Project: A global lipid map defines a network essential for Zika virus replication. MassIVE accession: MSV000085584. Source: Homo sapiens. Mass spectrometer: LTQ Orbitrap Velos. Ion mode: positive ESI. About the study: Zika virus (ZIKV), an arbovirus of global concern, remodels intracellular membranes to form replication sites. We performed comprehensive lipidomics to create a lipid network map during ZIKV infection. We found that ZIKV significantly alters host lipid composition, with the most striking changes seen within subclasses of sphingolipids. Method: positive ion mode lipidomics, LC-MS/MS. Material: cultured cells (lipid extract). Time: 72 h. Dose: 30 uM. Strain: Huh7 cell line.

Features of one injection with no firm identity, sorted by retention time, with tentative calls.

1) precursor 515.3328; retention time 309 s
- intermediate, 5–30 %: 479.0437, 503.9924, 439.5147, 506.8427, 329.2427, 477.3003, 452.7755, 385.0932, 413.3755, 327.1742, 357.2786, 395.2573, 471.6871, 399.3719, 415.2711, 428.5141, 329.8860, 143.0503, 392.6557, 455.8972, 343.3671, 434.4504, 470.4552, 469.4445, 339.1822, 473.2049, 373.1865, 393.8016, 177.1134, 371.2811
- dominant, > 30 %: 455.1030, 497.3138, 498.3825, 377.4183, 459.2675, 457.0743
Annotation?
Tentative composition C26H47N2O8+. Another ion of the same compound would help confirm this. Some main peaks are unassigned, so the spectrum may be mixed.

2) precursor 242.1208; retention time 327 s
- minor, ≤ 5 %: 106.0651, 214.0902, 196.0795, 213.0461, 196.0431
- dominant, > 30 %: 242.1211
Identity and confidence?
Likely formula C12H19NO2S ([M+H]+, ion C12H20NO2S+). (p = 0.72).
Fragment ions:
  106.0651 C7H8N+
  196.0795 C10H14NOS+
  214.0902 C10H16NO2S+
  242.1211 C12H20NO2S+ precursor

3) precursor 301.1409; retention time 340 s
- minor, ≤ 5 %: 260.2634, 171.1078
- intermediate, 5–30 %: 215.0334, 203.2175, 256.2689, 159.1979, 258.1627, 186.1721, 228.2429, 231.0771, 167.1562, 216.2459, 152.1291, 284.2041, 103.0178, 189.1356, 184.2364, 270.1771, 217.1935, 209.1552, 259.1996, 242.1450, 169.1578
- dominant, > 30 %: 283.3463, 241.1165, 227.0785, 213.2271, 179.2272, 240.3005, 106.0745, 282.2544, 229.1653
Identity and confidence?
Tentative composition C16H22NaO4+.

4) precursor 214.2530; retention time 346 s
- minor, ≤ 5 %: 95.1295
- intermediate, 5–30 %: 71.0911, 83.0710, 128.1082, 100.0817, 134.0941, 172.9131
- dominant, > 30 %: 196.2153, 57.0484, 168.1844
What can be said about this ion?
Tentative composition C14H32N+. Some main peaks are unassigned, so the spectrum may be mixed.

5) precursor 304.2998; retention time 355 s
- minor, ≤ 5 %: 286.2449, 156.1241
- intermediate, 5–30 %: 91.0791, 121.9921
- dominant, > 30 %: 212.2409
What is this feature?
Tentative composition C21H38N+. Some main peaks are unassigned, so the spectrum may be mixed.

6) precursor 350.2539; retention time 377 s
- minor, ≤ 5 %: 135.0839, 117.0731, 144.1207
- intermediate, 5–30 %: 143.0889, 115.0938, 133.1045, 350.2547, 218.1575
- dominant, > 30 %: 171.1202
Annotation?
Candidate ion formulas, none certain: C18H40NOS2+ (83% of fragment height).

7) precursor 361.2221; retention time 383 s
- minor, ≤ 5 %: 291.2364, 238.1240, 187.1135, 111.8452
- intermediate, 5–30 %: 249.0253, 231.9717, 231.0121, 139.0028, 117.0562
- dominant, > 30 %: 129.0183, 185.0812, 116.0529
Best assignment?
Tentatively Tributyl citrate, CCCCOC(=O)CC(O)(CC(=O)OCCCC)C(=O)OCCCC (C18H32O7, [M+H]+). This scan alone may not settle the call. (p = 0.60).
Chance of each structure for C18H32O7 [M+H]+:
  0.60 Tributyl citrate, CCCCOC(=O)CC(O)(CC(=O)OCCCC)C(=O)OCCCC
  0.05 tris(2-methylpropyl) 2-hydroxypropane-1,2,3-tricarboxylate, CC(C)COC(=O)CC(O)(CC(=O)OCC(C)C)C(=O)OCC(C)C
  0.35 none of these
Fragment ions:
  129.0183 C5H5O4+
  185.0812 C9H13O4+

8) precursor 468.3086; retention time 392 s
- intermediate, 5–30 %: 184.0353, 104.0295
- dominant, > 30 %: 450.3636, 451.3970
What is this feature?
Ion formula C22H47NO7P+; adduct and structure open. This scan alone may not settle the call. Some main peaks are unassigned, so the spectrum may be mixed.

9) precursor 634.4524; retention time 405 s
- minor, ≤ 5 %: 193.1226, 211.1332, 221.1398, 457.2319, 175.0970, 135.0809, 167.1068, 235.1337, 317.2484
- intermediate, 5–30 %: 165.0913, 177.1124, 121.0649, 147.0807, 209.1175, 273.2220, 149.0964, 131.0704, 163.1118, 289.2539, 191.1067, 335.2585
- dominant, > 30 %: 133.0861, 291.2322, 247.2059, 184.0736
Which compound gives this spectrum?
Candidate ion formulas, none certain: C33H64NO10+ (95% of fragment height). The first would be C33H60O10 as [M+NH4]+. If C33H64NO10+: fragments: 335.2585 C21H35O3+, 291.2322 C19H31O2+, 289.2539 C20H33O+, 273.2220 C19H29O+, 247.2059 C17H27O+, 209.1175 C12H17O3+, 191.1067 C12H15O2+, 177.1124 C8H17O4+, 165.0913 C10H13O2+, 163.1118 C11H15O+, 149.0964 C10H13O+, 147.0807 C10H11O+, 133.0861 C6H13O3+, 131.0704 C6H11O3+, 121.0649 C8H9O+.

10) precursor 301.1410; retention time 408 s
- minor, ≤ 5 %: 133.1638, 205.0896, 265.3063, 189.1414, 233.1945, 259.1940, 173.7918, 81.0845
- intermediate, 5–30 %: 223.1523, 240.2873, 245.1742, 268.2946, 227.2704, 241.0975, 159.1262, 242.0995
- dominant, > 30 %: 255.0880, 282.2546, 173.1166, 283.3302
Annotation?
Tentative composition C16H22NaO4+. This scan alone may not settle the call. Some main peaks are unassigned, so the spectrum may be mixed.

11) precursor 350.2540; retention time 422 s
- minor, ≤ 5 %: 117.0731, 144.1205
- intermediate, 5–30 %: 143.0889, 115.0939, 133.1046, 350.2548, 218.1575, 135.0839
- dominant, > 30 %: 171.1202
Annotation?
Candidate ion formulas, none certain: C18H40NOS2+ (80% of fragment height).

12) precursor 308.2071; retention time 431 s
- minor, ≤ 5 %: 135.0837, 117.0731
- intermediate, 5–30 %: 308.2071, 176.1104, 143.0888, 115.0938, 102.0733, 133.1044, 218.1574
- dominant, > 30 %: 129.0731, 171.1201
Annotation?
Candidate ion formulas, none certain: C15H34NOS2+ (84% of fragment height).

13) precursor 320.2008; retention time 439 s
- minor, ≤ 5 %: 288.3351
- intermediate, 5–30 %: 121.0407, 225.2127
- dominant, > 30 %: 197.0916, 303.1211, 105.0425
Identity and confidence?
Ion formula C22H26NO+; adduct and structure open. This scan alone may not settle the call. Some main peaks are unassigned, so the spectrum may be mixed.

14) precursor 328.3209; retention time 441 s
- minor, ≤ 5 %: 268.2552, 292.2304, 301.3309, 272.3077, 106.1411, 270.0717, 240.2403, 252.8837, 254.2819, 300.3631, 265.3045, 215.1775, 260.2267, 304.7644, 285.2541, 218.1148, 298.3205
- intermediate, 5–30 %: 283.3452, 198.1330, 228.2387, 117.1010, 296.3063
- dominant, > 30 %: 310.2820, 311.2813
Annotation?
Tentative composition C20H42NO2+. Some main peaks are unassigned, so the spectrum may be mixed.

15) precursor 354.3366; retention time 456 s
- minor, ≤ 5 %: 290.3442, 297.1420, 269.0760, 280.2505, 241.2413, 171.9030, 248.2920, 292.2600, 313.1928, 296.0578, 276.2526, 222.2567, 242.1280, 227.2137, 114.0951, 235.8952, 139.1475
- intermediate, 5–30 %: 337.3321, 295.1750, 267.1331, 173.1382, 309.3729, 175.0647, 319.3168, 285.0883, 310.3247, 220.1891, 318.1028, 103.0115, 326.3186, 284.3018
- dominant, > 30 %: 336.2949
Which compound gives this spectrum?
Tentative composition C22H44NO2+. Some main peaks are unassigned, so the spectrum may be mixed.

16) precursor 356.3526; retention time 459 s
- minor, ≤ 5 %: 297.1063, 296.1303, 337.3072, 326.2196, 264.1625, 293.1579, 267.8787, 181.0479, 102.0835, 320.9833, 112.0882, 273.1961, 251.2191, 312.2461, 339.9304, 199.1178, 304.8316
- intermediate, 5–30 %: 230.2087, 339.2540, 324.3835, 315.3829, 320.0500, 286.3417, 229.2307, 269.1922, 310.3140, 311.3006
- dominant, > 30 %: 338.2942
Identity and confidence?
Tentative composition C22H46NO2+.
